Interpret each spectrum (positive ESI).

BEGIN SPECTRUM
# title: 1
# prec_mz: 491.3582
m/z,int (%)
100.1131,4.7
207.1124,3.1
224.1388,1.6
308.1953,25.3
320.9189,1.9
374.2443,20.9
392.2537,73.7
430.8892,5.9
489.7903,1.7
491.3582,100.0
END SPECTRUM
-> Fragments with one fitting formula: 100.1131 C6H14N+. Candidate ion formulas, none certain: C27H47N4O4+ (66% of fragment height). Retention time: 0.8 min.

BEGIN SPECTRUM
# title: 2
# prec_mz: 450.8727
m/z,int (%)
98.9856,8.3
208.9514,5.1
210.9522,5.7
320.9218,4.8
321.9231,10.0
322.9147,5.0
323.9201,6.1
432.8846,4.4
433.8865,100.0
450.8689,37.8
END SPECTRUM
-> The ion is C9H15Cl6NaO4P+. Another ion of the same compound would help confirm this. Some main peaks are unassigned, so the spectrum may be mixed. Retention time: 0.8 min.

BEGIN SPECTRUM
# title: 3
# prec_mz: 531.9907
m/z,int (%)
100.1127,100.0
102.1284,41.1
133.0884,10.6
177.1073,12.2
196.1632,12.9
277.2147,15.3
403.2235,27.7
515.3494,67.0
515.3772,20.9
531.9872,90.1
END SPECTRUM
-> Fragments with one fitting formula: 102.1284 C6H16N+, 100.1127 C6H14N+. Retention time: 0.9 min.

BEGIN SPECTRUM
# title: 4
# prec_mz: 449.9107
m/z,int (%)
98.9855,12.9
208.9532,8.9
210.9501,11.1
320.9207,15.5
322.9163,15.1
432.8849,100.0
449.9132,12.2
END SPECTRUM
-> Reads as inorganic or metal-containing ion. Estimated probability 0.80. Retention time: 0.8 min.

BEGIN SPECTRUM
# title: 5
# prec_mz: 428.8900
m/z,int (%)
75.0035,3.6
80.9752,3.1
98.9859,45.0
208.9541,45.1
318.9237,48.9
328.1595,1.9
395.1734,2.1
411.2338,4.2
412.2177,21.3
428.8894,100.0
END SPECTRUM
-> Tentative composition C9H16Cl6O4P+. Another ion of the same compound would help confirm this. Retention time: 0.7 min.

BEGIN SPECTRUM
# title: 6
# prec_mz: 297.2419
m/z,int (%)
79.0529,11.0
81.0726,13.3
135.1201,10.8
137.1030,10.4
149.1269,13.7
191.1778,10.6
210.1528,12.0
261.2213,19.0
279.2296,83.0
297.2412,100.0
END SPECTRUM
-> The ion is C18H33O3+. Retention time: 0.8 min.

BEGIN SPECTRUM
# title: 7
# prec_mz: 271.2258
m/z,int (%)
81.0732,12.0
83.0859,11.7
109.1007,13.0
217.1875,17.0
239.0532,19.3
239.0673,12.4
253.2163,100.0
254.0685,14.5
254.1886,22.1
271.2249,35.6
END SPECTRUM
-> The ion is C16H31O3+. Retention time: 0.6 min.

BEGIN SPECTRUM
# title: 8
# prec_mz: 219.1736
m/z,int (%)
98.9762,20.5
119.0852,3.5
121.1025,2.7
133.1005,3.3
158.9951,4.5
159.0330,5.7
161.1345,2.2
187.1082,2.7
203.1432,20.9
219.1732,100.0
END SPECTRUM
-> The ion is C15H23O+. Retention time: 0.6 min.

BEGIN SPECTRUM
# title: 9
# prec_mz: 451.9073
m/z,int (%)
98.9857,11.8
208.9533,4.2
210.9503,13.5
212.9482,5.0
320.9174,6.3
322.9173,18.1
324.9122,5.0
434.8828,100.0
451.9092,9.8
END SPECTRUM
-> Reads as inorganic or metal-containing ion. Estimated probability 0.80. Retention time: 0.8 min.

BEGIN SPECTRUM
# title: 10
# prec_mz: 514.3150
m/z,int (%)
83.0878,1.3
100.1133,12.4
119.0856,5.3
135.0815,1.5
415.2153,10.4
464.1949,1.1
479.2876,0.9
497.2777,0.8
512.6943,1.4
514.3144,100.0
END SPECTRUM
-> Fragments with one fitting formula: 135.0815 C9H11O+, 119.0856 C9H11+, 100.1133 C6H14N+. Candidate ion formulas, none certain: C30H44NO6+ (67% of fragment height). Retention time: 0.6 min.

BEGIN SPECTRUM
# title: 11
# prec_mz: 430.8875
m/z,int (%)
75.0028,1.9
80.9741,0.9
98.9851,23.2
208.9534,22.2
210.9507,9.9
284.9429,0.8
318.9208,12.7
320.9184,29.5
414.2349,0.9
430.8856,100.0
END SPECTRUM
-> Reads as inorganic or metal-containing ion. Estimated probability 0.80. Retention time: 0.7 min.

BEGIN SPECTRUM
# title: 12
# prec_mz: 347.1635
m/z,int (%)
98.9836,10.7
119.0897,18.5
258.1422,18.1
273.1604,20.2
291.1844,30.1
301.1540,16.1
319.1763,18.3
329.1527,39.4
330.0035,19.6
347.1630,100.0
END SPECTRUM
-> Tentative composition C23H23O3+. Retention time: 0.7 min.

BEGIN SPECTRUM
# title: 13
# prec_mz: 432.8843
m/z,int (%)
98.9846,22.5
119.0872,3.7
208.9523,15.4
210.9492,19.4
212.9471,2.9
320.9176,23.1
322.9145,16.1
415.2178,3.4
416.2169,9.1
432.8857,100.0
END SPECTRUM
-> Reads as inorganic or metal-containing ion. Estimated probability 0.80. Retention time: 0.7 min.

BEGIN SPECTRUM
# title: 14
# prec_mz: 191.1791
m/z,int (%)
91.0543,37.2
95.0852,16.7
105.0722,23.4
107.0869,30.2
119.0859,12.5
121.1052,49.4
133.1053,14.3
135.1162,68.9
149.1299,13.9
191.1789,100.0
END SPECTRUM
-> The ion is C14H23+. This scan alone may not settle the call. Retention time: 0.8 min.

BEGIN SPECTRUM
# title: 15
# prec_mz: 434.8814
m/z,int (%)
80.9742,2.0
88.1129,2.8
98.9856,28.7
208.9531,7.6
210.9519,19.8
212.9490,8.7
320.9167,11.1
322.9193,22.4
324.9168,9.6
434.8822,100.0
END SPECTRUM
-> Reads as inorganic or metal-containing ion. Estimated probability 0.80. Retention time: 0.8 min.

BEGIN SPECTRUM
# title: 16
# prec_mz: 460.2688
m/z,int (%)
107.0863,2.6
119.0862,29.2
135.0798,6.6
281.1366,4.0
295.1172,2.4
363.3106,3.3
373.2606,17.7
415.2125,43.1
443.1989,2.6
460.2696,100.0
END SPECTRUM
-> Tentative composition C26H38NO6+. Estimated probability 0.59. Retention time: 0.7 min.
Fragment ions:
  107.0863: C8H11+
  119.0862: C9H11+
  135.0798: C9H11O+
  295.1172: C15H19O6+
  415.2125: C24H31O6+ loss of C2H7N
  460.2696: C26H38NO6+ (precursor)

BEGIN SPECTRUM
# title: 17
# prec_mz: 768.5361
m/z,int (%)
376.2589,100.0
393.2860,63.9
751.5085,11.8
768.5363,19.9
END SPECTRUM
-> Tentatively CC(C)(C)C(=O)Nc1cc(NC(=O)C(C)(C)C)cc(NC(=O)C(C)(C)C)c1 (C21H33N3O3, [2M+NH4]+). Another ion of the same compound would help confirm this. Estimated probability 0.53. Retention time: 0.6 min.
Fragment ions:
  376.2589: C21H34N3O3+
  393.2860: C21H37N4O3+
  751.5085: C42H67N6O6+ loss of NH3
  768.5363: C42H70N7O6+ (precursor)

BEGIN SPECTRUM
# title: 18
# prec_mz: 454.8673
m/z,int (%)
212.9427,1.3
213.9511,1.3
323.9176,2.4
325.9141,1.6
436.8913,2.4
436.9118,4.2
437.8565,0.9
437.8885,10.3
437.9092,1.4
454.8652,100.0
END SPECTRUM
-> Reads as inorganic or metal-containing ion. Estimated probability 0.80. Retention time: 0.7 min.

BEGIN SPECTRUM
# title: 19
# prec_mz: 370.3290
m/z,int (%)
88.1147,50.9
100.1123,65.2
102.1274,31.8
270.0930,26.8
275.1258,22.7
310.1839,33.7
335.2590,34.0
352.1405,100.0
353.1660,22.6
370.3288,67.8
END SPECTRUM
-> Tentative composition C22H44NO3+. This scan alone may not settle the call. Retention time: 0.6 min.

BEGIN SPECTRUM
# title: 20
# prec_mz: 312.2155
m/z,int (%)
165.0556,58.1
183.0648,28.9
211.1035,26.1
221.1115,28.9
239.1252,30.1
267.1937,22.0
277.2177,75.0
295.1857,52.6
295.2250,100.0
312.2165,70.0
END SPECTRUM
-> Tentative composition C17H30NO4+. Retention time: 0.7 min.

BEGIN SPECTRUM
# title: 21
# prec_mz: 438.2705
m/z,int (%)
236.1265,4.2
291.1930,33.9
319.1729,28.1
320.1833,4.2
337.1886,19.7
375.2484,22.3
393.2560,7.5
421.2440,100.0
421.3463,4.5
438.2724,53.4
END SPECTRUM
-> C21H36N5O5+; most likely C21H32N4O5 as [M+NH4]+. No structure assigned. Estimated probability 0.82. Retention time: 0.8 min.
Possible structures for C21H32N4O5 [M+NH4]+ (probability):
  CC(C)(C)C(=O)Nc1cc(NC(=O)C(C)(C)C)c([N+](=O)[O-])cc1NC(=O)C(C)(C)C (in silico), p=0.20
  other, p=0.80
Fragment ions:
  291.1930: C13H27N2O5+
  337.1886: C16H25N4O4+
  421.2440: C21H33N4O5+ loss of NH3
  438.2724: C21H36N5O5+ (precursor)

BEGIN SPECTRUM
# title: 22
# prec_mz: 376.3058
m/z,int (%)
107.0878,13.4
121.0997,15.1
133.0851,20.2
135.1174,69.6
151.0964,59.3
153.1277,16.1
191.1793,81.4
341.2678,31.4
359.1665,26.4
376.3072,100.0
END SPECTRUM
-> Tentative composition C20H42NO5+. Estimated probability 0.75. Retention time: 0.8 min.
Fragment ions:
  135.1174: C10H15+
  151.0964: C6H15O4+
  153.1277: C10H17O+
  191.1793: C14H23+
  341.2678: C20H37O4+ loss of H2O + NH3
  376.3072: C20H42NO5+ (precursor)

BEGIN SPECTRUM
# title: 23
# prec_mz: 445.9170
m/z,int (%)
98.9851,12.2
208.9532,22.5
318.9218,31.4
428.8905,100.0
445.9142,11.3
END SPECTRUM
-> [M+NH4]+ of C9H15Cl6O4P, probably Tris(1,3-dichloro-2-propyl) phosphate, O=P(OC(CCl)CCl)(OC(CCl)CCl)OC(CCl)CCl. Estimated probability 0.74. Retention time: 0.8 min.
Possible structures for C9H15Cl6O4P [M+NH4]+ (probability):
  Tris(1,3-dichloro-2-propyl) phosphate, O=P(OC(CCl)CCl)(OC(CCl)CCl)OC(CCl)CCl, p=0.74
  tris(2,3-dichloropropyl) phosphate, O=P(OCC(Cl)CCl)(OCC(Cl)CCl)OCC(Cl)CCl, p=0.07
  other, p=0.19
Fragment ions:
  208.9532: C3H8Cl2O4P+
  428.8905: C9H16Cl6O4P+ loss of NH3
  445.9142: C9H19Cl6NO4P+ (precursor)

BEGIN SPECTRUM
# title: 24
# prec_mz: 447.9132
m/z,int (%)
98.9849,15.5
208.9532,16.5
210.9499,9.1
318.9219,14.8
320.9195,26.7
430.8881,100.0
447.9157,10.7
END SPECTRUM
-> Reads as inorganic or metal-containing ion. Estimated probability 0.80. Retention time: 0.7 min.

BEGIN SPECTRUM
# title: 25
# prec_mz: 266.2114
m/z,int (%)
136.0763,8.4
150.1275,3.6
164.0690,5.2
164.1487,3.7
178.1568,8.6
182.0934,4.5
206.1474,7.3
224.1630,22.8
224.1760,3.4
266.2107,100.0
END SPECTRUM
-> Tentative composition C16H28NO2+. Retention time: 0.8 min.

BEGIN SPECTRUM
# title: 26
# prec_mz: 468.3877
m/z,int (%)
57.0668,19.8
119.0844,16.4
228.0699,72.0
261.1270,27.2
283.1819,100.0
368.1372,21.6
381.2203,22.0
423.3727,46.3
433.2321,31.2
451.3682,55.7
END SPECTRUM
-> Tentative composition C24H54NO7+. Retention time: 0.8 min.

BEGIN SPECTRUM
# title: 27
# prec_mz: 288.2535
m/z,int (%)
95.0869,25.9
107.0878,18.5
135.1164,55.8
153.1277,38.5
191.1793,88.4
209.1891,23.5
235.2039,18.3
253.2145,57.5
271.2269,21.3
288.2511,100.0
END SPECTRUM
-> Mass differences fit NH3 to 271.2269. Retention time: 0.8 min.

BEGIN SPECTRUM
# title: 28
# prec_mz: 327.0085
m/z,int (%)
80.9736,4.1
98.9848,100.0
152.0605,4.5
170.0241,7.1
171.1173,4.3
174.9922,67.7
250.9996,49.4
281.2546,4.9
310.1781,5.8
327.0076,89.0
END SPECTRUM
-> Tentative composition C9H19Cl3O4P+. Estimated probability 0.80. Retention time: 0.6 min.
Possible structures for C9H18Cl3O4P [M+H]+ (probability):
  Tris(2-chloropropyl) phosphate, CC(Cl)COP(=O)(OCC(C)Cl)OCC(C)Cl, p=0.19
  Tris(1-chloro-2-propyl)phosphate, CC(CCl)OP(=O)(OC(C)CCl)OC(C)CCl, p=0.17
  bis(1-chloropropan-2-yl) 2-chloropropyl phosphate, CC(Cl)COP(=O)(OC(C)CCl)OC(C)CCl, p=0.06
  1-chloropropan-2-yl bis(2-chloropropyl) phosphate, CC(Cl)COP(=O)(OCC(C)Cl)OC(C)CCl, p=0.04
  Tris(3-chloropropyl) phosphate, O=P(OCCCCl)(OCCCCl)OCCCCl, p=0.04
  other, p=0.50

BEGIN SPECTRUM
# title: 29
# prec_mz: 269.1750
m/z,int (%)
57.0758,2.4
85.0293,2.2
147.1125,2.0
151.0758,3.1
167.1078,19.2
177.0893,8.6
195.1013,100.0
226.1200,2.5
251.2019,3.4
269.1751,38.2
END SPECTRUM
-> Tentative composition C15H25O4+. Estimated probability 0.53. Retention time: 0.8 min.
Fragment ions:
  167.1078: C10H15O2+
  195.1013: C11H15O3+ loss of C4H10O
  269.1751: C15H25O4+ (precursor)

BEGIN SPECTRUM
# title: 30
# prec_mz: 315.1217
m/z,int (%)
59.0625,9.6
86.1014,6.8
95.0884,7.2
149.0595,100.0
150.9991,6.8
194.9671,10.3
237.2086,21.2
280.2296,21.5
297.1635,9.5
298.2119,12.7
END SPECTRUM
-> Tentative composition C18H19O5+. Estimated probability 0.66. Retention time: 0.7 min.
Possible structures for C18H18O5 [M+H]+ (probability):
  Diethylene glycol dibenzoate, O=C(OCCOCCOC(=O)c1ccccc1)c1ccccc1, p=0.31
  other, p=0.69
Fragment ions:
  149.0595: C9H9O2+

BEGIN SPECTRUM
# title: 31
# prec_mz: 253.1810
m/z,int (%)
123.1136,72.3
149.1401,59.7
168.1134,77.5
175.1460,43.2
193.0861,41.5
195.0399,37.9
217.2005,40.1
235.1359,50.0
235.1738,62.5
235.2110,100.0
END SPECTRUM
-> Tentative composition C15H25O3+. This scan alone may not settle the call. Retention time: 0.6 min.

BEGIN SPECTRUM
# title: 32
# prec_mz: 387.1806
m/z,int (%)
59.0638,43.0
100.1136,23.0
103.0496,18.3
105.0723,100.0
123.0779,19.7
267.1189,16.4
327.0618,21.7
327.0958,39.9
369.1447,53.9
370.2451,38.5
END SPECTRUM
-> Fragments with one fitting formula: 103.0496 C3H7N2O2+. Retention time: 0.6 min.

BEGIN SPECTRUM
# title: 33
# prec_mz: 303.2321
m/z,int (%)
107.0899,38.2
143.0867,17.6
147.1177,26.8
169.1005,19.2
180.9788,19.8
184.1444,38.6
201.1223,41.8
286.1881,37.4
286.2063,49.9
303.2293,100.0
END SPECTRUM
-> Tentative composition C20H31O2+. This scan alone may not settle the call. Retention time: 0.8 min.

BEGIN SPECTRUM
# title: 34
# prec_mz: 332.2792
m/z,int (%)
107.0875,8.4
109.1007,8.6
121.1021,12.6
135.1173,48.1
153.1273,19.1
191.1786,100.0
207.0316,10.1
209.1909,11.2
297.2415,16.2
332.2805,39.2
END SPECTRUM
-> C18H38NO4+; most likely C18H34O4 as [M+NH4]+. No structure assigned. Retention time: 0.8 min.

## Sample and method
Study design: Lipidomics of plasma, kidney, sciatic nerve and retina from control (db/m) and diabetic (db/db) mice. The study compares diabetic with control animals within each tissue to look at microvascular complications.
Sample: run type: pooled QC
Title: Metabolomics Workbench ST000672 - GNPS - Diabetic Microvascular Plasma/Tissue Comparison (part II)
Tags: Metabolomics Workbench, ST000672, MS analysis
